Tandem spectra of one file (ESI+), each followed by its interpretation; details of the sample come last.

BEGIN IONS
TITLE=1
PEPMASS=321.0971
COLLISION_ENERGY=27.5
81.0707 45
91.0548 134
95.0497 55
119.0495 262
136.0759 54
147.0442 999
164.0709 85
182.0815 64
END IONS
C16H17O7+; most likely C16H16O7 as [M+H]+. No structure assigned.
Ranked candidates: O=C(C=Cc1ccc(O)cc1)OC12CC(O)C(O)C(C1)OC2=O as [M+H]+ 10% | O=C(C=Cc1ccc(O)cc1)OC1CC(O)(C(=O)O)CC(O)C1O as [M+H-H2O]+ 7% | 4-p-Coumaroyl-1,5-quinolactone, O=C(C=Cc1ccc(O)cc1)OC1C(O)CC2(O)CC1OC2=O as [M+H]+ 6% | O=C(C=Cc1ccc(O)cc1)OC1CC(C(=O)O)=CC(O)C1O as [M+H]+ 5% | 3-p-Coumaroyl-1,5-quinolactone, O=C(C=Cc1ccc(O)cc1)OC1CC2(O)CC(OC2=O)C1O as [M+H]+ 5% | not listed 67%

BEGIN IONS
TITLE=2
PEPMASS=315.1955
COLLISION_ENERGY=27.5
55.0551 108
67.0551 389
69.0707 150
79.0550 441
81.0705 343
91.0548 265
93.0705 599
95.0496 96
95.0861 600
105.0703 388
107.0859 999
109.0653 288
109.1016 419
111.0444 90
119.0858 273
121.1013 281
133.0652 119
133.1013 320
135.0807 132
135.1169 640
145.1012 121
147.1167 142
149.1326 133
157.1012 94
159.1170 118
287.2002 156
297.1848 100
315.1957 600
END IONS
Neutral losses: CO to 287.2002. Best ion formula, uncertain: C20H27O3+. This spectrum alone may not be enough to confirm it.

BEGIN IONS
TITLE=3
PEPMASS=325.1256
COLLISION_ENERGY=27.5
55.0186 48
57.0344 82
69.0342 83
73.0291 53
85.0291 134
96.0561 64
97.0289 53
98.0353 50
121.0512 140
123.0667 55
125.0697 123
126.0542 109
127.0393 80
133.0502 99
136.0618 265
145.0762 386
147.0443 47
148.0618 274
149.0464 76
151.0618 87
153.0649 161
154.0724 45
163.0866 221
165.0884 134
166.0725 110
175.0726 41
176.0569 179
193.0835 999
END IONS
Neutral losses: C5H8O4 to 193.0835. C12H17N6O5+; most likely C12H16N6O5 as [M+H]+. No structure assigned.

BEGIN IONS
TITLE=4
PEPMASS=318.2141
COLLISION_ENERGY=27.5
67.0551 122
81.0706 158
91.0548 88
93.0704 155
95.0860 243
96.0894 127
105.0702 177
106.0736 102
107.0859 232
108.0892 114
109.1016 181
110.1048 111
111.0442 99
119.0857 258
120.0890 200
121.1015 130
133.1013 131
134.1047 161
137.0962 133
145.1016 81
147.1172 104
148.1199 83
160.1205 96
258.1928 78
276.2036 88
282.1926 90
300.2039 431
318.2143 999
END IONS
Neutral losses: H2O to 300.2039, 2 H2O to 282.1926, C2H2O to 276.2036, C2H4O2 to 258.1928. Fragments with one fitting formula: 119.0857 C9H11+, 109.1016 C8H13+, 107.0859 C8H11+, 105.0702 C8H9+, 95.0860 C7H11+.

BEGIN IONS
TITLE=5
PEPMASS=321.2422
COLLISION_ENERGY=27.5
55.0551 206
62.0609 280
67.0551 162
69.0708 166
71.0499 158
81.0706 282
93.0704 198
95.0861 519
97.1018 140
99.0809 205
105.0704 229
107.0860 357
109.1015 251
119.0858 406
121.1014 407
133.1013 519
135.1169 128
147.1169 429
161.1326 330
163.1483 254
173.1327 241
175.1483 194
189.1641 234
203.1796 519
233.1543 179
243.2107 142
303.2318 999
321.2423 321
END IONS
Neutral losses: H2O to 303.2318. C20H33O3+; most likely C20H32O3 as [M+H]+. No structure assigned.

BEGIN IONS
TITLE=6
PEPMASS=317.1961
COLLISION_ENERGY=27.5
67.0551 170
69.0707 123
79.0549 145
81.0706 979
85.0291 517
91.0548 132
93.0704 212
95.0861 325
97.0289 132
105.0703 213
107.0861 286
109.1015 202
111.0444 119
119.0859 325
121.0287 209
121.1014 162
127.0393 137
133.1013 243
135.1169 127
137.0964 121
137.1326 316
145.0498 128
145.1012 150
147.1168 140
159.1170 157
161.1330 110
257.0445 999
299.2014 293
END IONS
Neutral losses: C6H12O6 to 137.1326. C16H29O6+; most likely C16H28O6 as [M+H]+. No structure assigned.

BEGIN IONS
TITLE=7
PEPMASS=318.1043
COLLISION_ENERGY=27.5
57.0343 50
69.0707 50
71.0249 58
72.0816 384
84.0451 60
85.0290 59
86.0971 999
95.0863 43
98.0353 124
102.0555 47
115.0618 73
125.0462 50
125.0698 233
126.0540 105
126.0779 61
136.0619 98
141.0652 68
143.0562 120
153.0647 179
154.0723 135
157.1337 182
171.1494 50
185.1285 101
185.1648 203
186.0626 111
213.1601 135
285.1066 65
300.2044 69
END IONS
Neutral losses: C5H8O4 to 186.0626. Fragments with one fitting formula: 136.0619 C5H6N5+, 98.0353 C3H4N3O+, 86.0971 C5H12N+, 85.0290 C4H5O2+, 84.0451 C4H6NO+. Possible markers: 86.0971 (leucine or isoleucine immonium).

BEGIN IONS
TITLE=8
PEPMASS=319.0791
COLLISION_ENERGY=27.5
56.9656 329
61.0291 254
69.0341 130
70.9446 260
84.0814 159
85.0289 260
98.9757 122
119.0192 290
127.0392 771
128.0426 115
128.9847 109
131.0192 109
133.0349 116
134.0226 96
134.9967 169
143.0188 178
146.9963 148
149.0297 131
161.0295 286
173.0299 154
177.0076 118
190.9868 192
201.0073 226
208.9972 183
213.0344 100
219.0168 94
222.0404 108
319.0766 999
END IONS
Fragments with one fitting formula: 127.0392 C6H7O3+, 85.0289 C4H5O2+, 84.0814 C5H10N+, 69.0341 C4H5O+, 61.0291 C2H5O2+. Possible markers: 84.0814 (lysine or pipecolate immonium).

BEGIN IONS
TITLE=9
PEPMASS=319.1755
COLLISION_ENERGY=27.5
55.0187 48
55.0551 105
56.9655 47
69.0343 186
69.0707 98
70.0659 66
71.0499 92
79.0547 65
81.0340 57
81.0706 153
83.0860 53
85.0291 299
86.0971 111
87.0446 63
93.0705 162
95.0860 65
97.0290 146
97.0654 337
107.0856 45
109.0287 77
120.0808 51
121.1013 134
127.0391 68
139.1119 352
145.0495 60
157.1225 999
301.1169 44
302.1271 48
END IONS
Neutral losses: C6H10O5 to 157.1225, C6H12O6 to 139.1119. Fragments with one fitting formula: 157.1225 C9H17O2+, 139.1119 C9H15O+, 97.0654 C6H9O+, 93.0705 C7H9+, 85.0291 C4H5O2+.

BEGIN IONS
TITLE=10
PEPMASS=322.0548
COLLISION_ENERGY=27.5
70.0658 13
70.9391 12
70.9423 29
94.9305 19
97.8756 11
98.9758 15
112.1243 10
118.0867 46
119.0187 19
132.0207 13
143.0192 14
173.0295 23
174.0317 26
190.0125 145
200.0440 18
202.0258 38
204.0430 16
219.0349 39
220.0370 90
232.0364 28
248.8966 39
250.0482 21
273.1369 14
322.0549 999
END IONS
Neutral losses: C5H8O4 to 190.0125. Fragments with one fitting formula: 118.0867 C5H12NO2+, 70.0658 C4H8N+.

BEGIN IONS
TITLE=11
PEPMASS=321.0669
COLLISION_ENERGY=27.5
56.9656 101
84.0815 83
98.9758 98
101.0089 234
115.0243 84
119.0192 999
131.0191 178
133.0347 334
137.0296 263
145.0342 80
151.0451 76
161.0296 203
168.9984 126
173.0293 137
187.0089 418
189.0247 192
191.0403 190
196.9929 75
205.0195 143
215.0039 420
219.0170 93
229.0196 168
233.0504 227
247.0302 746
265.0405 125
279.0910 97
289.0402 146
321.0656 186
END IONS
Neutral losses: CH4O to 289.0402, C5H8O4 to 189.0247. Fragments with one fitting formula: 84.0815 C5H10N+.

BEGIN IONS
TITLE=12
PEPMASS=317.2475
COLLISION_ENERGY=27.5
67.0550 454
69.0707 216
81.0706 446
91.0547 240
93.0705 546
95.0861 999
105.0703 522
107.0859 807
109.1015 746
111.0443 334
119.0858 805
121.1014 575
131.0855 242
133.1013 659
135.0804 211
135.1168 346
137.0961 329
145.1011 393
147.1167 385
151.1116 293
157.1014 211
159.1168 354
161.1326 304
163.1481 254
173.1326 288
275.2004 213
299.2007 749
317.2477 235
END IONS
Neutral losses: C3H6 to 275.2004. A weak lead: FA 20:5 methyl ester, C21H32O2, [M+H]+.

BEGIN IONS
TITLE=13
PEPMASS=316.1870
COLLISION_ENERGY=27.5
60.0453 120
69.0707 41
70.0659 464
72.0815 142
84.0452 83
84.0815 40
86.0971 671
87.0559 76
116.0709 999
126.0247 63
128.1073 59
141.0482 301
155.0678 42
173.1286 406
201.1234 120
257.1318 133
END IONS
Tentatively Ser-Leu-Pro, CC(C)CC(NC(=O)C(N)CO)C(=O)N1CCCC1C(=O)O or a related isomer (C14H25N3O5, [M+H]+).
Ranked candidates for C14H25N3O5 [M+H]+: Ser-Ile-Pro, CCC(C)C(NC(=O)C(N)CO)C(=O)N1CCCC1C(=O)O 17% | Ser-Leu-Pro, CC(C)CC(NC(=O)C(N)CO)C(=O)N1CCCC1C(=O)O 5% | Ile-Ser-Pro, CCC(C)C(N)C(=O)NC(CO)C(=O)N1CCCC1C(=O)O 5% | not listed 73%

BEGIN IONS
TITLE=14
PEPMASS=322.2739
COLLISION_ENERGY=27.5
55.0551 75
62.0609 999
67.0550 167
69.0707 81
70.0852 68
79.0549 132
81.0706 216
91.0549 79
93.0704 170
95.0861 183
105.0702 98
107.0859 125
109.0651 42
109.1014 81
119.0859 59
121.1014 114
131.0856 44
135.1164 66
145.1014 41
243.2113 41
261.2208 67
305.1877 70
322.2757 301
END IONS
A weak lead: NAE 18:3, C20H35NO2, [M+H]+.

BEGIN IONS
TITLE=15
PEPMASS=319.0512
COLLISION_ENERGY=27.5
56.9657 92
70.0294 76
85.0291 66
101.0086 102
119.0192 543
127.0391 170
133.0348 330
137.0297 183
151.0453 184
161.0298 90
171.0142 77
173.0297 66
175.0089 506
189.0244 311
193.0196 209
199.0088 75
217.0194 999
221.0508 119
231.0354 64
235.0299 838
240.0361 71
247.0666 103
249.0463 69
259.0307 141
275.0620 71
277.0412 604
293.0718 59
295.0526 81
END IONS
Neutral losses: C2H2O to 277.0412, C2H4O2 to 259.0307. Fragments with one fitting formula: 85.0291 C4H5O2+, 70.0294 C3H4NO+.

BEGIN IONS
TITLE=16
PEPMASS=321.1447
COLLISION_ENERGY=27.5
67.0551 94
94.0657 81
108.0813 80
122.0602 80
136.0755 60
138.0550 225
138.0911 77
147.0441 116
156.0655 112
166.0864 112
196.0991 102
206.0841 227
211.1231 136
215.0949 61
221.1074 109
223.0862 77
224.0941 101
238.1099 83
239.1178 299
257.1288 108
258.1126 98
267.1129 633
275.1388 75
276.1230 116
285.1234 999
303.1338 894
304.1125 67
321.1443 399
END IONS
Neutral losses: H2O to 303.1338, 2 H2O to 285.1234, CH3NO to 276.1230, 3 H2O to 267.1129. Tentatively Cc1ncc(CO)c(Cc2nc(C)c(O)c(CO)c2CO)c1O or a related isomer (C16H20N2O5, [M+H]+).
Ranked candidates for C16H20N2O5 [M+H]+: Cc1ncc(CO)c(Cc2nc(C)c(O)c(CO)c2CO)c1O 32% | Cc1ncc(CO)c(CO)c1Oc1c(C)ncc(CO)c1CO 5% | Cc1ncc(Cc2nc(C)c(O)c(CO)c2CO)c(CO)c1O 4% | not listed 59%

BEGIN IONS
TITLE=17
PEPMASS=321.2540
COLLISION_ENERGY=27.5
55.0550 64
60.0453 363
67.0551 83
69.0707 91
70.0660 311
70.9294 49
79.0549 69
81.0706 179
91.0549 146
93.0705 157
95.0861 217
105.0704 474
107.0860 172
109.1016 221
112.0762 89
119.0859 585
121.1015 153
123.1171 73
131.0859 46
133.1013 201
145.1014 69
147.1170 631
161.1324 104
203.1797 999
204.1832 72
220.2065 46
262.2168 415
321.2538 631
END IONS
C19H33N2O2+; most likely C19H32N2O2 as [M+H]+. No structure assigned.

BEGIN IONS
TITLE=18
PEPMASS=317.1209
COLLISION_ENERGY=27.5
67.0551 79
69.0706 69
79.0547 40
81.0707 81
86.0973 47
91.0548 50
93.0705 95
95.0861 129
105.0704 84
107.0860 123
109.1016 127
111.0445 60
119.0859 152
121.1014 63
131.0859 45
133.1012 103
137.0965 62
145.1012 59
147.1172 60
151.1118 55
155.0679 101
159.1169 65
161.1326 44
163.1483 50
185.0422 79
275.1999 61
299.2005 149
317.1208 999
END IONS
Neutral losses: C6H10O5 to 155.0679. Fragments with one fitting formula: 133.1012 C10H13+, 119.0859 C9H11+, 109.1016 C8H13+, 107.0860 C8H11+, 95.0861 C7H11+.

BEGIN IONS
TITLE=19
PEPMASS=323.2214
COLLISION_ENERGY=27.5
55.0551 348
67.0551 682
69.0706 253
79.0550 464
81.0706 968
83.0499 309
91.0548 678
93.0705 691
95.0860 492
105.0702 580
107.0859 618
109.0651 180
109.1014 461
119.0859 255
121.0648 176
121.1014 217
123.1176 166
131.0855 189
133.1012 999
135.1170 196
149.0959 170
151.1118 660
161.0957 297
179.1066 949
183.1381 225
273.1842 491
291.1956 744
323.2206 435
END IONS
Neutral losses: CH4O to 291.1956. A weak lead: FA 18:4;O2 methyl ester, C19H30O4, [M+H]+.

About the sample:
Source given for the study: Solidago canadensis
MS platform: Q Exactive
Data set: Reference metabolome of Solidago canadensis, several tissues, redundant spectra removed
